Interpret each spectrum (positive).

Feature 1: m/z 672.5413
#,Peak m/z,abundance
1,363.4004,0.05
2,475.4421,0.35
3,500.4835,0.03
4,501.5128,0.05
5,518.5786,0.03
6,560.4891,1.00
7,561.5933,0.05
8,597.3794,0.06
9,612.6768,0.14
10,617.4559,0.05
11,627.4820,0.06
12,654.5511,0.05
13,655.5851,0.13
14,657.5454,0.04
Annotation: Best ion formula, uncertain: C38H74NO8+. Confidence 0.57. Retention 37.6 min.
Peak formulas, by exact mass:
- 627.4820 = C36H67O8+
- 560.4891 = C32H66NO6+
- 363.4004 = C26H51+

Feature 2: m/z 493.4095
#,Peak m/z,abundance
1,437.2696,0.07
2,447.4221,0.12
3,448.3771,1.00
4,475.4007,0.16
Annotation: Tentative formulas, best first: C27H57O7+ (43% of fragment height). If right, neutral C27H56O7, [M+H]+. Neutral losses: H2O to 475.4007. Retention 43.7 min.

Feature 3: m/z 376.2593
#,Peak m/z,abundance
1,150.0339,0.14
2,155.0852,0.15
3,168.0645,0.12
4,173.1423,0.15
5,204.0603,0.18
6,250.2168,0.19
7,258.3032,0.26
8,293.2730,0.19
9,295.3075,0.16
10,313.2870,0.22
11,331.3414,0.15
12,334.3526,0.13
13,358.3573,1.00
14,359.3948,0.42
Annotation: Low-mass fragments fit 155.0852 C12H11+. Retention 25.7 min.

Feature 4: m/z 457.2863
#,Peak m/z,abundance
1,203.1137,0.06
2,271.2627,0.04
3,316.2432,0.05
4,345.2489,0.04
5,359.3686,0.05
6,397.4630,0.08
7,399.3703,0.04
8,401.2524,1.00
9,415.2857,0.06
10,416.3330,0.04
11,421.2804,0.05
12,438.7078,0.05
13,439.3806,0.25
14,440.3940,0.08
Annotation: Best ion formula, uncertain: C28H42O3P+. A better scan would help confirm this. Much of the strong signal is not assigned to this ion. Retention 41.2 min.

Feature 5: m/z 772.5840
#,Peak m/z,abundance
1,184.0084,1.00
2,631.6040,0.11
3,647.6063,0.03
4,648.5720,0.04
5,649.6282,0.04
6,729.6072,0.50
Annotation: Best ion formula, uncertain: C43H83NO8P+. Retention 55.8 min.

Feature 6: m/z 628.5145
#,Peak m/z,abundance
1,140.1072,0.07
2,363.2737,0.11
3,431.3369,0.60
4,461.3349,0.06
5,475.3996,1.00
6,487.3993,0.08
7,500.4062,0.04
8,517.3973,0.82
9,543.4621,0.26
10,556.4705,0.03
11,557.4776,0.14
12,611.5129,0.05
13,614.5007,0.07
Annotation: Tentative formulas, best first: C36H70NO7+ (98% of fragment height). If C36H70NO7+: fragments: 614.5007 C35H68NO7+, 557.4776 C33H65O6+, 543.4621 C32H63O6+, 487.3993 C28H55O6+, 475.3996 C27H55O6+, 431.3369 C24H47O6+, 363.2737 C19H39O6+, 140.1072 C8H14NO+. Retention 34.6 min.

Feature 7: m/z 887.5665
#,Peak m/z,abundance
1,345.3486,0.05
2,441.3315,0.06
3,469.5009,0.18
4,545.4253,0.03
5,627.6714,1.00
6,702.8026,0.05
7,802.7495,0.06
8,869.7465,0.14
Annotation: Best ion formula, uncertain: C47H84O13P+. Another ion of the same compound would help confirm this. Much of the strong signal is not assigned to this ion. Retention 46.5 min.

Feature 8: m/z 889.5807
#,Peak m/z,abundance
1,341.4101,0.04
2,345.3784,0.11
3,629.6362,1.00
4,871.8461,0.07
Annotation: Best ion formula, uncertain: C47H86O13P+. A better scan would help confirm this. Much of the strong signal is not assigned to this ion. Retention 50.5 min.

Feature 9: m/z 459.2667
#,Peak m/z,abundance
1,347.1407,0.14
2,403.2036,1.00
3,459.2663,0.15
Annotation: Best ion formula, uncertain: C27H40O4P+. Confidence 0.54. Retention 26.3 min.
Peak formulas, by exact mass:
- 459.2663 = C27H40O4P+ (precursor)
- 403.2036 = C23H32O4P+
- 347.1407 = C19H24O4P+

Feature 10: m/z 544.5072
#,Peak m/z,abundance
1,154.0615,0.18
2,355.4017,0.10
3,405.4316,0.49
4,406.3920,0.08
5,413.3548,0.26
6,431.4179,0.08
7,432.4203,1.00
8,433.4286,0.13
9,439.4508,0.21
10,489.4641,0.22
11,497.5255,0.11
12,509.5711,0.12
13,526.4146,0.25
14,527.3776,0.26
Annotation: Tentative formulas, best first: C36H66NO2+ (38% of fragment height). Retention 32.6 min.

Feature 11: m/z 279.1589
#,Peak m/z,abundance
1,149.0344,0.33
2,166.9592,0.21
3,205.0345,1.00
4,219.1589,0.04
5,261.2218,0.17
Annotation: Composition C16H23O4+; not identified further. A better scan would help confirm this. Much of the strong signal is not assigned to this ion. Retention 49.7 min.

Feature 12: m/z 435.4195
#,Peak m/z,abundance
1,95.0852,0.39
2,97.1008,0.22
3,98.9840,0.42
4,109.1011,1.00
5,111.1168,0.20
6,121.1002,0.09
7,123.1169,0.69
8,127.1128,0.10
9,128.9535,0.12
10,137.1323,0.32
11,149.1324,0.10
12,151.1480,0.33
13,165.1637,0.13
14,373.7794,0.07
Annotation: Low-mass fragments fit 165.1637 C12H21+, 151.1480 C11H19+, 149.1324 C11H17+, 137.1323 C10H17+, 123.1169 C9H15+, 111.1168 C8H15+, 109.1011 C8H13+, 97.1008 C7H13+, 95.0852 C7H11+. Retention 27.4 min.

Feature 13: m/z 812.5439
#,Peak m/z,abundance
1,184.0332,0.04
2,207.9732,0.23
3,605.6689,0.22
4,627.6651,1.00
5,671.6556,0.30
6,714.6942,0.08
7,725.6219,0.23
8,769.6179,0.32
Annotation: Best ion formula, uncertain: C44H79NO10P+. Much of the strong signal is not assigned to this ion. Retention 53.5 min.

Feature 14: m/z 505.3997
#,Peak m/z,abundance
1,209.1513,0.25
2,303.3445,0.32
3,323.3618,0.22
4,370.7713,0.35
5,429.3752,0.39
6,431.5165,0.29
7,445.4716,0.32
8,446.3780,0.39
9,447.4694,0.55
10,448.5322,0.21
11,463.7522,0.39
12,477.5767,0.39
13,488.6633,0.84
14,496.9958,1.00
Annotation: No confident match or formula. Retention 42.7 min.

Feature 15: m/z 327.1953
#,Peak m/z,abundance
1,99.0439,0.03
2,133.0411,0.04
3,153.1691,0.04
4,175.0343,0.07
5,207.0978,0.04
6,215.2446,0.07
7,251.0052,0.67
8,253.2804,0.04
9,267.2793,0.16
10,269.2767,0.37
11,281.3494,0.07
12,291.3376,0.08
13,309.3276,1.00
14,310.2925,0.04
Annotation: Composition C21H27O3+; not identified further. A better scan would help confirm this. Much of the strong signal is not assigned to this ion. Retention 28.2 min.

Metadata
Organism or sample type: Homo sapiens
Mass spectrometer: LTQ Orbitrap Velos
Treatment: icMERS-CoV infection
Material: primary lung fibroblasts
Time: 0 h
Method: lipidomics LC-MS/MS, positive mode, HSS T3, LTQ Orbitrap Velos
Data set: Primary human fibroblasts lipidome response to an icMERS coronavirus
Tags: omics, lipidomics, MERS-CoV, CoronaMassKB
